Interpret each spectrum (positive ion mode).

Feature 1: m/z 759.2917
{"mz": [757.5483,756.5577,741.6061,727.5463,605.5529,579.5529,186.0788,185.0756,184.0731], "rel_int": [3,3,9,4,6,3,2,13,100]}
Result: Candidate ion formulas, none certain: C42H44N2NaO10+ (55% of fragment height). RT = 6.8 min

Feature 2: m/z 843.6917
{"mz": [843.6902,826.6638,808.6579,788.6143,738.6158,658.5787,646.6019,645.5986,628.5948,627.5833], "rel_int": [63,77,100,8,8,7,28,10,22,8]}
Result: Tentatively the lipid PC O-40:3 (C48H92NO7P, [M+NH4]+). This scan alone may not settle the call. Confidence 0.53. RT = 7.4 min.
Peak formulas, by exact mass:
  627.5833 = C39H80O3P+
  738.6158 = C44H85NO5P+
  808.6579 = C48H91NO6P+ (H2O + NH3 lost)
  826.6638 = C48H93NO7P+ (NH3 lost)
  843.6902 = C48H96N2O7P+ (precursor)

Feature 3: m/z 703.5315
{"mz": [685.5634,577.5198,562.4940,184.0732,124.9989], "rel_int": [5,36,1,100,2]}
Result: Candidate ion formulas, none certain: C39H76O8P+ (90% of fragment height). RT = 6.2 min

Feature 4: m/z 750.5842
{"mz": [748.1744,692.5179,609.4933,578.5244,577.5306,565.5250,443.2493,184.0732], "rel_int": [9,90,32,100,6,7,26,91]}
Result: Candidate ion formulas, none certain: C42H81NNaO8+ (88% of fragment height). RT = 5.8 min

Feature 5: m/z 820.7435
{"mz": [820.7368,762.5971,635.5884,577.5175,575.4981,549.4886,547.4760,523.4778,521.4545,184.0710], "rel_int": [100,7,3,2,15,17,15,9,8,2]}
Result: Ion formula probably C51H98NO6+. Likely class: Glycerolipids. This scan alone may not settle the call. Confidence 0.82. RT = 11.4 min.
Peak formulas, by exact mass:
  521.4545 = C33H61O4+
  549.4886 = C35H65O4+
  577.5175 = C37H69O4+
  820.7368 = C51H98NO6+ (precursor)

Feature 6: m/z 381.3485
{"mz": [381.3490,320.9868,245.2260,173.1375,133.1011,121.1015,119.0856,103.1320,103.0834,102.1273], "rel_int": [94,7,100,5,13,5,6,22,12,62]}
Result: Candidate ion formulas, none certain: C23H45N2O2+ (31% of fragment height). Fragments with one fitting formula: 133.1011 C10H13+, 121.1015 C9H13+, 119.0856 C9H11+, 102.1273 C6H16N+. RT = 5.0 min

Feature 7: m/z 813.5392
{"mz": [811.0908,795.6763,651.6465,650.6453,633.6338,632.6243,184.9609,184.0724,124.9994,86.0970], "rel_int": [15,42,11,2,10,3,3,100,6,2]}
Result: Ion formula probably C43H78N2O10P+. Confidence 0.66. RT = 8.0 min.
Peak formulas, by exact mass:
  124.9994 = C2H6O4P+
  184.0724 = C5H15NO4P+

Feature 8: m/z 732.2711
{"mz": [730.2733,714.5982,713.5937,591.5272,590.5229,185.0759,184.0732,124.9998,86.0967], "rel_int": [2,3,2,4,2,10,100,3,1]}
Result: Unknown. RT = 6.7 min

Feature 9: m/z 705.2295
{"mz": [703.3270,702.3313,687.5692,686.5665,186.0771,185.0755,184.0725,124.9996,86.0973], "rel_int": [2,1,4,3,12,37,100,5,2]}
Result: Candidate ion formulas, none certain: C33H38FN2O14+ (73% of fragment height). RT = 6.0 min

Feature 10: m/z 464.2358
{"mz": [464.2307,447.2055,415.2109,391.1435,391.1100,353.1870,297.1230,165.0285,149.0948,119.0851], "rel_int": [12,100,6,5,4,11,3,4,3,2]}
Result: Candidate ion formulas, none certain: C27H31FN3O3+ (93% of fragment height). RT = 0.8 min

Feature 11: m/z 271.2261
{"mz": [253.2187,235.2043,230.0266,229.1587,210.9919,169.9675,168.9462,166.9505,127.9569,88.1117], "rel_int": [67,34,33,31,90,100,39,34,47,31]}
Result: Mass differences fit 2 H2O to 235.2043. RT = 12.2 min

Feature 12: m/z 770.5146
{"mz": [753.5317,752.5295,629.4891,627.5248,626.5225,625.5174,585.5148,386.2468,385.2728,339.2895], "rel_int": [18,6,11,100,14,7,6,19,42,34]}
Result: Ion formula probably C45H73NO7P+. RT = 5.9 min

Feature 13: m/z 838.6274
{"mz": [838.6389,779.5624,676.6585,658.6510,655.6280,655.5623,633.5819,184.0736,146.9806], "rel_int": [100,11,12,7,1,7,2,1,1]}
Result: Probably PC 38:1, C46H90NO8P, as [M+Na]+. Confidence 0.86. RT = 8.2 min.
Peak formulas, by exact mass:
  146.9806 = C2H5NaO4P+
  633.5819 = C41H77O4+
  658.6510 = C44H84NO2+

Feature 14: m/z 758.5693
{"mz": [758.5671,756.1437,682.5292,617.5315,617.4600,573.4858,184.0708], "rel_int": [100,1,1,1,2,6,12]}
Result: The ion is C42H81NO8P+. RT = 5.6 min

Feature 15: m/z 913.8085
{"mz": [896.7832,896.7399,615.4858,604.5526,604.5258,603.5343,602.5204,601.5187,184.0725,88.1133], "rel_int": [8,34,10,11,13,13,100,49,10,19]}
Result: Ion formula probably C58H106NO6+. The selected precursor is its M+1 isotope peak. RT = 9.8 min

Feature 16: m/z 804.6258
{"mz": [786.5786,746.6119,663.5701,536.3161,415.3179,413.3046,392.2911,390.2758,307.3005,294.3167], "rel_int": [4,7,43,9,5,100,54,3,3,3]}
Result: Ion formula probably C46H88NNaO6P+. Another ion of the same compound would help confirm this. Confidence 0.80. RT = 7.6 min.
Peak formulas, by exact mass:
  413.3046 = C27H41O3+

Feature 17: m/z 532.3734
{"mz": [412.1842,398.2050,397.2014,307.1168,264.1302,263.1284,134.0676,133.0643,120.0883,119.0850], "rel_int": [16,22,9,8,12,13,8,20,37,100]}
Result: Tentatively the lipid LPC O-18:0 (C26H56NO6P, [M+Na]+). Another ion of the same compound would help confirm this. Confidence 0.64. RT = 3.0 min.
Peak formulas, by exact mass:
  119.0850 = C9H11+
  133.0643 = C9H9O+

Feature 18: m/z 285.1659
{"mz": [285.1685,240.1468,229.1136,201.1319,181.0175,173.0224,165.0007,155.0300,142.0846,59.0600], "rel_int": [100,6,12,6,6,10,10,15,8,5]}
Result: Fragments with one fitting formula: 59.0600 C2H7N2+. RT = 3.8 min

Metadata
Source: Mus musculus
Material: sciatic nerve
Strain: C57BL/6
Time: 24 weeks of age
Treatment: high-fat diet
Project: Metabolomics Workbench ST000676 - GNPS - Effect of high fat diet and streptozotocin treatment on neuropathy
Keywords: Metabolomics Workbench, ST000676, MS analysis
